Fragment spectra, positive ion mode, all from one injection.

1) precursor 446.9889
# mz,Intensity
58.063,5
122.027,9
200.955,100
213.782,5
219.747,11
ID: Reads as inorganic or metal-containing ion. Confidence 0.65. Observed at 2.4 min.

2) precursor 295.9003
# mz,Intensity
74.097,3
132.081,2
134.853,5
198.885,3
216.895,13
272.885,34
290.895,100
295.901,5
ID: Reads as inorganic or metal-containing ion. Confidence 0.65. Observed at 2.4 min.

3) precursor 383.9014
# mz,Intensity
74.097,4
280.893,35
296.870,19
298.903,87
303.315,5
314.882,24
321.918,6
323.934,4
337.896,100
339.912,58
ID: Reads as inorganic or metal-containing ion. Confidence 0.65. Observed at 2.4 min.

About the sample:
Source given for the study: environmental samples
Instrument: Q Exactive HF
Study design: Non-targeted LC-MS/MS of dissolved organic matter from kelp forest seawater (solid phase extracts) and of algal extracts from two sites. Water was sampled at benthos and mid-water positions along a series of numbered positions.
Preparation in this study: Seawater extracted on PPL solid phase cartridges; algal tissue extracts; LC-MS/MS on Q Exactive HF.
Material: algal tissue extract
Setting: kelp forest site 1
Dataset: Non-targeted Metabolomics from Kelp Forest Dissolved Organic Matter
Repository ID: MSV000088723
